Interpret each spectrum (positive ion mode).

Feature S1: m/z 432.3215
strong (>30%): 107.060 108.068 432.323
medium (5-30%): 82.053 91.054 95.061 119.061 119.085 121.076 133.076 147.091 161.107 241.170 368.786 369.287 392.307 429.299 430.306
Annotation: Small ions: 119.085 C9H11+, 107.060 C6H7N2+, 95.061 C5H7N2+, 91.054 C7H7+. Tentative formulas, best first: C25H42N3O3+ (85% of fragment height). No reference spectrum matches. Retention time: 520 s.

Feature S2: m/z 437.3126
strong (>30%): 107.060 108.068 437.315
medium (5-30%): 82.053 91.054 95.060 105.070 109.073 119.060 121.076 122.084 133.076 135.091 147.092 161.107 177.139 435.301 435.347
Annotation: Small ions: 105.070 C8H9+, 95.060 C5H7N2+, 91.054 C7H7+. Tentative formulas, best first: C23H41N4O4+ (89% of fragment height). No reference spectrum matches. Retention time: 520 s.

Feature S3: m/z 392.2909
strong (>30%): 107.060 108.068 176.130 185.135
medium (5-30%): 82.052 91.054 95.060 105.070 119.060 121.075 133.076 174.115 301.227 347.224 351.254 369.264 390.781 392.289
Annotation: Neutral losses: C3H9NO2 to 301.227. Small ions: 119.060 C7H7N2+, 105.070 C8H9+, 95.060 C5H7N2+, 91.054 C7H7+. No confident formula. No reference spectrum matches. Retention time: 521 s.

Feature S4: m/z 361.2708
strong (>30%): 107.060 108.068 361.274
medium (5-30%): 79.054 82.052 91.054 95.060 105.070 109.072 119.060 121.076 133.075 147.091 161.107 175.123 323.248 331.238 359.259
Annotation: Small ions: 105.070 C8H9+, 95.060 C5H7N2+, 91.054 C7H7+, 79.054 C6H7+. No confident formula. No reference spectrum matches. Retention time: 509 s.

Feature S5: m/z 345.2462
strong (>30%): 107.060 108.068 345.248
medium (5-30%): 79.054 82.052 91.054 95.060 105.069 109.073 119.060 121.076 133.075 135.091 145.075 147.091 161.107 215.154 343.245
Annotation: Small ions: 107.060 C6H7N2+, 105.069 C8H9+, 95.060 C5H7N2+, 91.054 C7H7+, 79.054 C6H7+. No confident formula. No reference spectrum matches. Retention time: 509 s.

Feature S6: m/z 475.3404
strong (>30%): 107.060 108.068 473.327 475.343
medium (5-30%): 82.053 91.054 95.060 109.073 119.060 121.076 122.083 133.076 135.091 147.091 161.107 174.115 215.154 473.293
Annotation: Small ions: 95.060 C5H7N2+, 91.054 C7H7+. No confident formula. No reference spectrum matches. Retention time: 501 s.

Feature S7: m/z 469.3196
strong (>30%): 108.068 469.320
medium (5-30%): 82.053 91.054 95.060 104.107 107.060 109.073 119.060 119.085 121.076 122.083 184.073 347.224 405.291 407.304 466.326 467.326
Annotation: Small ions: 119.085 C9H11+, 104.107 C5H14NO+, 95.060 C5H7N2+, 91.054 C7H7+. No confident formula. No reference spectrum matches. Retention time: 523 s.

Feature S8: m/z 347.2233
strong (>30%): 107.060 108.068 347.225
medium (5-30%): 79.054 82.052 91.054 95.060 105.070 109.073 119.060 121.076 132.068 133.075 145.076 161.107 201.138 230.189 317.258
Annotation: Ion formula probably C21H31O4+. A better scan would help confirm this. Some main peaks are unassigned, so the spectrum may be mixed. Retention time: 525 s.

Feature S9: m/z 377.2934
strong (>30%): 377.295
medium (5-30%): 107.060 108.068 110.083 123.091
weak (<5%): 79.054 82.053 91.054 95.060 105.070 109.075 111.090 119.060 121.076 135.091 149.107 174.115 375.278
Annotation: Small ions: 105.070 C8H9+, 95.060 C5H7N2+, 91.054 C7H7+, 79.054 C6H7+. Commonly read as 91.054 (benzyl or tropylium), though other structures fit. Tentative formulas, best first: C26H37N2+ (96% of fragment height). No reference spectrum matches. Retention time: 524 s.

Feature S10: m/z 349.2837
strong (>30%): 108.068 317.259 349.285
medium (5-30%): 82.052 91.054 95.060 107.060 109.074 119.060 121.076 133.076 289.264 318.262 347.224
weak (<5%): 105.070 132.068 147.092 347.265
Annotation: C21H37N2O2+; most likely C21H36N2O2 as [M+H]+. No structure assigned. Estimated probability 0.78. Retention time: 511 s.
Fragment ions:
349.285: precursor
317.259: C20H33N2O+ loss of CH4O
289.264: C19H33N2+ loss of C2H4O2
119.060: C7H7N2+
107.060: C6H7N2+
105.070: C8H9+
95.060: C5H7N2+
91.054: C7H7+

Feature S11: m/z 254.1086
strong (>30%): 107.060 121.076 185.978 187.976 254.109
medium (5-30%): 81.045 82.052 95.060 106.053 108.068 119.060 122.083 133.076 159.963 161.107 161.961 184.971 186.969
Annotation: Small ions: 95.060 C5H7N2+, 81.045 C4H5N2+. No confident formula. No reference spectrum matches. Retention time: 505 s.

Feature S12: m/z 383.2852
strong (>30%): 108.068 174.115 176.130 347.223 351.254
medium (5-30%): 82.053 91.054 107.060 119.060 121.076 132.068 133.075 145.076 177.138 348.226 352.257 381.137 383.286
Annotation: Small ions: 91.054 C7H7+. No confident formula. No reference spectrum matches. Retention time: 523 s.

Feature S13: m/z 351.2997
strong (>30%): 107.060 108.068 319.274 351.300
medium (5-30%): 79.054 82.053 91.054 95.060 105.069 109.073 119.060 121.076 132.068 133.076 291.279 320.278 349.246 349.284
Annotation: Neutral losses: CH4O to 319.274, C2H4O2 to 291.279. Small ions: 105.069 C8H9+, 95.060 C5H7N2+, 91.054 C7H7+, 79.054 C6H7+. Commonly read as 91.054 (benzyl or tropylium), though other structures fit. Tentative formulas, best first: C21H39N2O2+ (88% of fragment height). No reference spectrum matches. Retention time: 525 s.

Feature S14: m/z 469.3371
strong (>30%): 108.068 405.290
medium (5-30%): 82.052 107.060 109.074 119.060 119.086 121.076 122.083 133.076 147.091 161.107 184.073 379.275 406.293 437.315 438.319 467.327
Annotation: Small ions: 119.086 C9H11+, 119.060 C7H7N2+. No confident formula. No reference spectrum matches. Retention time: 516 s.

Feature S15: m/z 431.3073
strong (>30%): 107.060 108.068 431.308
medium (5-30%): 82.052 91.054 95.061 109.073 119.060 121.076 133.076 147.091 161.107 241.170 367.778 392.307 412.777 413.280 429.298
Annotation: Small ions: 119.060 C7H7N2+, 95.061 C5H7N2+, 91.054 C7H7+. No confident formula. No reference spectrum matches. Retention time: 526 s.

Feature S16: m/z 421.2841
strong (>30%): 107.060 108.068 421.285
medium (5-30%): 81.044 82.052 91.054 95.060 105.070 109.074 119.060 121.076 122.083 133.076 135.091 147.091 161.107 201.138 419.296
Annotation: Small ions: 105.070 C8H9+, 95.060 C5H7N2+, 91.054 C7H7+, 81.044 C4H5N2+. Tentative formulas, best first: C27H37N2O2+ (92% of fragment height). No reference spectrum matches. Retention time: 509 s.

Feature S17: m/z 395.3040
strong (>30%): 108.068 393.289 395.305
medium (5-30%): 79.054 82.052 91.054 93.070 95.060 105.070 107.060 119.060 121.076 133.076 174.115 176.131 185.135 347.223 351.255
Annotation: Small ions: 119.060 C7H7N2+, 105.070 C8H9+, 95.060 C5H7N2+, 93.070 C7H9+, 91.054 C7H7+, 79.054 C6H7+. Commonly read as 91.054 (benzyl or tropylium), though other structures fit. Tentative formulas, best first: C26H39N2O+ (88% of fragment height). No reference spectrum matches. Retention time: 520 s.

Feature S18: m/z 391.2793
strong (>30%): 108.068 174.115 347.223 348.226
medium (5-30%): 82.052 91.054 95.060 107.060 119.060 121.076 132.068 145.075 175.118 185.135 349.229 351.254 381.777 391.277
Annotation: Small ions: 107.060 C6H7N2+, 95.060 C5H7N2+, 91.054 C7H7+. No confident formula. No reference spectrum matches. Retention time: 526 s.

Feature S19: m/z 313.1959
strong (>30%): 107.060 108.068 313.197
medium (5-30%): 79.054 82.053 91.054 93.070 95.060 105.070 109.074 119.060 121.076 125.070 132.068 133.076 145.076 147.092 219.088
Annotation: Small ions: 105.070 C8H9+, 95.060 C5H7N2+, 93.070 C7H9+, 91.054 C7H7+, 79.054 C6H7+. Commonly read as 91.054 (benzyl or tropylium), though other structures fit. No confident formula. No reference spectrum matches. Retention time: 519 s.

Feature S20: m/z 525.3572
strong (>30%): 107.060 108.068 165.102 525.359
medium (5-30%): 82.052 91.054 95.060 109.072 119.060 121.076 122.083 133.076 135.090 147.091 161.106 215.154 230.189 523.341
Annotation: Small ions: 119.060 C7H7N2+, 95.060 C5H7N2+. No confident formula. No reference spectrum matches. Retention time: 504 s.

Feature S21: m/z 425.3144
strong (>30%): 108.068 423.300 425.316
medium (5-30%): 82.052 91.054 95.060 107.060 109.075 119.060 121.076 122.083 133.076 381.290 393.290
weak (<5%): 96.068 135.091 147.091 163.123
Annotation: Small ions: 95.060 C5H7N2+, 91.054 C7H7+. Tentative formulas, best first: C27H41N2O2+ (95% of fragment height). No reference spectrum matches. Retention time: 502 s.

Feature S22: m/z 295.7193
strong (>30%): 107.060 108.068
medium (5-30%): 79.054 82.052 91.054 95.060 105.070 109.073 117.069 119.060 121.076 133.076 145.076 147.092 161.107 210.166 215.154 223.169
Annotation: Small ions: 95.060 C5H7N2+, 91.054 C7H7+, 79.054 C6H7+. Commonly read as 91.054 (benzyl or tropylium), though other structures fit. No confident formula. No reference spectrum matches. Retention time: 508 s.

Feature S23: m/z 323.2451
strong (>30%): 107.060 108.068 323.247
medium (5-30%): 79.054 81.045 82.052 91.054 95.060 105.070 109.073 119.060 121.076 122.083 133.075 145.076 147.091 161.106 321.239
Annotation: Small ions: 107.060 C6H7N2+, 105.070 C8H9+, 95.060 C5H7N2+, 91.054 C7H7+, 81.045 C4H5N2+, 79.054 C6H7+. No confident formula. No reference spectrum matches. Retention time: 513 s.

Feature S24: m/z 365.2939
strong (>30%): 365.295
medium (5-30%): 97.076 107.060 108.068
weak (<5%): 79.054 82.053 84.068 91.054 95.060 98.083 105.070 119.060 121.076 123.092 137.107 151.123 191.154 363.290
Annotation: Small ions: 151.123 C9H15N2+, 137.107 C8H13N2+, 123.092 C7H11N2+, 105.070 C8H9+, 97.076 C5H9N2+, 95.060 C5H7N2+, 91.054 C7H7+, 79.054 C6H7+. Commonly read as 91.054 (benzyl or tropylium), though other structures fit. Tentative formulas, best first: C25H37N2+ (96% of fragment height). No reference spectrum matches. Retention time: 515 s.

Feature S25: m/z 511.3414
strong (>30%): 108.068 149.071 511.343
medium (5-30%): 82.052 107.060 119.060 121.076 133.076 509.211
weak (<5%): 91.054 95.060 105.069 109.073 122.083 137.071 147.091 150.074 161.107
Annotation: Small ions: 105.069 C8H9+, 95.060 C5H7N2+, 91.054 C7H7+. No confident formula. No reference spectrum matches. Retention time: 507 s.

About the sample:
Organism or sample type: Spongionella (sponge)
Preparation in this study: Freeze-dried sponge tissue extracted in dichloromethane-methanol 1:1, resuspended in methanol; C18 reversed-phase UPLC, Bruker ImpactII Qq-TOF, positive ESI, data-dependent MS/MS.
Extract: dichloromethane-methanol (1:1)
Material: frozen sponge tissue
Method: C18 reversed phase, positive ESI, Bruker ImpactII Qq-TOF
Setting: Solomon Islands
Title: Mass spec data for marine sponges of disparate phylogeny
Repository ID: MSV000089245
